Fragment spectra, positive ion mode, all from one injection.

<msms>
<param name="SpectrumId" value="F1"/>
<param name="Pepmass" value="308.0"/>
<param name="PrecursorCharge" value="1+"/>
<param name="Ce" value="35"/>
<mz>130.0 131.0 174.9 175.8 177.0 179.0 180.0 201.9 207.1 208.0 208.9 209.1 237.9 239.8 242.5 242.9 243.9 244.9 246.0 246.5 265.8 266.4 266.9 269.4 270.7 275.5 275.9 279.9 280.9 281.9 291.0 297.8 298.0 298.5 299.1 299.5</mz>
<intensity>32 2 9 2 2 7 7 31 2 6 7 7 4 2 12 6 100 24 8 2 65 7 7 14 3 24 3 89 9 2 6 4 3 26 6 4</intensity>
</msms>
Ion formula probably C13H8Cl2N3O2+. May be an in-source fragment. RT = 771 s

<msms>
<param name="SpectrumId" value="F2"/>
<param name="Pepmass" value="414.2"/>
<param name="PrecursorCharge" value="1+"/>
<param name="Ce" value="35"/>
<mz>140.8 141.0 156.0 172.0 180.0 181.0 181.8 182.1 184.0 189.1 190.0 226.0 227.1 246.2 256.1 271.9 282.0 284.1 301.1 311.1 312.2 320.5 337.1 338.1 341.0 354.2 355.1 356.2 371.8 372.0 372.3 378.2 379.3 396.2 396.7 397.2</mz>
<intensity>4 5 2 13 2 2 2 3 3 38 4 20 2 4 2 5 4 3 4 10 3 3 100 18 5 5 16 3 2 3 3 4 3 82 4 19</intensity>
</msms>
Ion formula probably C18H32N5O6+. This spectrum alone may not be enough to confirm it. RT = 805 s

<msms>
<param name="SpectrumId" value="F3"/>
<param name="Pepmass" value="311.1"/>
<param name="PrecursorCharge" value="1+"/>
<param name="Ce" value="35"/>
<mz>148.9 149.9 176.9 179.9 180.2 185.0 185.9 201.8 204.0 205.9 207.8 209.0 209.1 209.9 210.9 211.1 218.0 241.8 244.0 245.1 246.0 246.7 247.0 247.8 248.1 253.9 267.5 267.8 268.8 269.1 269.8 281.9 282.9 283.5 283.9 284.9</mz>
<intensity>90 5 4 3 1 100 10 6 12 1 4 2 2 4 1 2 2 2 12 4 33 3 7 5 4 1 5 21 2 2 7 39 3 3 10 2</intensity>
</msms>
Ion formula probably C12H16NaO8+. This spectrum alone may not be enough to confirm it. RT = 1099 s

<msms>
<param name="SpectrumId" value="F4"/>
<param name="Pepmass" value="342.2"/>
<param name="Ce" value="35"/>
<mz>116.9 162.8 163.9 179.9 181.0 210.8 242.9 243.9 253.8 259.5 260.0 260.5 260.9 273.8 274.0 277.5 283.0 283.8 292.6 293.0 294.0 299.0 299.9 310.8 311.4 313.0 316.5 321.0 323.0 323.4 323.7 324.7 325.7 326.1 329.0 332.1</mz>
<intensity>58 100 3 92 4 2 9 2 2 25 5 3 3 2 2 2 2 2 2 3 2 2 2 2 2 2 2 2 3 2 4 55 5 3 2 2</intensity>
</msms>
Ion formula probably C13H28NO9+. This spectrum alone may not be enough to confirm it. RT = 1167 s

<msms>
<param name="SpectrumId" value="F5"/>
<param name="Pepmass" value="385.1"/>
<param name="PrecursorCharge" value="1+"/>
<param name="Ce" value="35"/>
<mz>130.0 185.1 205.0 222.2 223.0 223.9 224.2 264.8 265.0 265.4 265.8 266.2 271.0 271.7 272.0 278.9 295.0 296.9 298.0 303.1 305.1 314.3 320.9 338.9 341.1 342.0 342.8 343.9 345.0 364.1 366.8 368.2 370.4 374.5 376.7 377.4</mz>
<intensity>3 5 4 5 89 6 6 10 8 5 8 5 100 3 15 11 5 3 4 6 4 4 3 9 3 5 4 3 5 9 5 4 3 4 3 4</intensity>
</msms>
Ion formula probably C16H26NaO9+. This spectrum alone may not be enough to confirm it. RT = 1351 s

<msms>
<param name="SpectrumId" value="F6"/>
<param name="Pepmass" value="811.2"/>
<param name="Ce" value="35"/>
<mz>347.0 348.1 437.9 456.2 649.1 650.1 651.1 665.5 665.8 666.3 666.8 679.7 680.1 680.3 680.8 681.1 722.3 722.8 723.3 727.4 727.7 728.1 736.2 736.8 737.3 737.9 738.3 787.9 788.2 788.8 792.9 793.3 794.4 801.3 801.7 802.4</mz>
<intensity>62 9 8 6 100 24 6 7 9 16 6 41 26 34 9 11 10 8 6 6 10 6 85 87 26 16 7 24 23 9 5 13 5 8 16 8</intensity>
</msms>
Ion formula probably C33H40NaO22+. Another ion of the same compound would help confirm this. The spectrum may be mixed. RT = 1395 s

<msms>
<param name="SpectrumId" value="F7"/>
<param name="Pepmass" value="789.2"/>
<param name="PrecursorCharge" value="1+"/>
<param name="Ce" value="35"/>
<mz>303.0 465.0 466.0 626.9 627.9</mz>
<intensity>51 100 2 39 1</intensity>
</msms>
Ion formula probably C33H41O22+. A better scan would help confirm this. RT = 1397 s

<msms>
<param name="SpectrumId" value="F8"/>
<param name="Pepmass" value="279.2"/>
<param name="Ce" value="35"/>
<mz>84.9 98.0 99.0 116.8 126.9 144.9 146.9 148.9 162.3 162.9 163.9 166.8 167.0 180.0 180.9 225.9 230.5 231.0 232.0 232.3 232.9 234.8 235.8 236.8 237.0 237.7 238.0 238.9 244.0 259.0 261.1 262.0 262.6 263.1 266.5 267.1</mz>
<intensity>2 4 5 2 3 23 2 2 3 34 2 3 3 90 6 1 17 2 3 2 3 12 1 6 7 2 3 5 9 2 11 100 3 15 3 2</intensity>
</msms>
Ion formula probably C11H23N2O6+. This spectrum alone may not be enough to confirm it. RT = 1455 s

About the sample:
Organism listed for the study: Lotus japonicus
MS platform: LTQ-FT (Thermo Fisher Scientific)
Sample: organism: Lotus japonicus; ecotype: MG-20; tissue: stem
Dataset: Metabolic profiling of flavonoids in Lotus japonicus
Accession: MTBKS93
